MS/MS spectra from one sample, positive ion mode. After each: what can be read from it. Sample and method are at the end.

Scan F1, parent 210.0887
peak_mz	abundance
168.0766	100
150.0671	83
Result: C9H12N3O3+; most likely C9H11N3O3 as [M+H]+. No structure assigned. RT = 34.5 min Energy setting: 20.
Fragment ions: 150.0671 = C7H8N3O+ (C2H4O2 lost); 168.0766 = C7H10N3O2+ (C2H2O lost)

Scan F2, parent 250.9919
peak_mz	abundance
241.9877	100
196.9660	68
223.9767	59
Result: Reads as inorganic or metal-containing ion. This scan alone may not settle the call. RT = 33.6 min Energy setting: 20.

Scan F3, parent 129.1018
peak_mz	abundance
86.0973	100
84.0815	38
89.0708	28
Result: C6H13N2O+; most likely C6H12N2O as [M+H]+. No structure assigned. RT = 34.1 min Energy setting: 20.
Fragment ions: 84.0815 = C5H10N+ (CH3NO lost); 86.0973 = C5H12N+ (HNCO lost); 89.0708 = C3H9N2O+ (C3H4 lost)
Ranked candidates for C6H12N2O [M+H]+: 2-imino-3-methylpentanamide, CCC(C)C(=N)C(N)=O: 7%; 1-ethenyl-1-propylurea, C=CN(CCC)C(N)=O: 3%; not listed: 90%

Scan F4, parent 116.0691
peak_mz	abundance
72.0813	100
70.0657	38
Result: C5H10NO2+; most likely C5H9NO2 as [M+H]+. No structure assigned. RT = 34.5 min Energy setting: 20.
Fragment ions: 70.0657 = C4H8N+ (CH2O2 lost); 72.0813 = C4H10N+ (CO2 lost)
Ranked candidates for C5H9NO2 [M+H]+: Proline, O=C(O)C1CCCN1: 15%; 3,5-dimethyl-1,3-oxazolidin-2-one, CC1CN(C)C(=O)O1: 5%; not listed: 80%

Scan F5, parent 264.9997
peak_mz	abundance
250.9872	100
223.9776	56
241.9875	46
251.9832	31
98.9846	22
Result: Reads as inorganic or metal-containing ion. RT = 34.8 min Energy setting: 20.

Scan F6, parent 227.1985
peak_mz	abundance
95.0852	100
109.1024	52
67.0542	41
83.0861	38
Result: Tentative composition C14H27O2+. RT = 33.9 min Energy setting: 20.
Fragment ions: 67.0542 = C5H7+; 83.0861 = C6H11+; 95.0852 = C7H11+; 109.1024 = C8H13+

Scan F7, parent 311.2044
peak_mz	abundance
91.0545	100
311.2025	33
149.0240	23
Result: Ion formula C21H27O2+; adduct and structure open. This scan alone may not settle the call. The spectrum may be mixed. RT = 33.6 min Energy setting: 20.
Fragment ions: 91.0545 = C7H7+; 311.2025 = C21H27O2+ precursor

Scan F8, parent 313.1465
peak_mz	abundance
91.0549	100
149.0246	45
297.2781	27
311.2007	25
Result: Tentatively Benzyl butyl phthalate, CCCCOC(=O)c1ccccc1C(=O)OCc1ccccc1 or a related isomer (C19H20O4, [M+H]+). RT = 34.0 min Energy setting: 20.
Fragment ions: 91.0549 = C7H7+; 149.0246 = C8H5O3+
Ranked candidates for C19H20O4 [M+H]+: Benzyl butyl phthalate, CCCCOC(=O)c1ccccc1C(=O)OCc1ccccc1: 57%; not listed: 43%

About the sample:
Species: Homo sapiens
Instrument: Bruker Impact II QqTOF
Method: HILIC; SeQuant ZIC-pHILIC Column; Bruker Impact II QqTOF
Material: serum
Clinical group: compensated NAFLD-related cirrhosis
This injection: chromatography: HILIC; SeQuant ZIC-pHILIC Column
Project: Cirrhosis-related metabolomics study
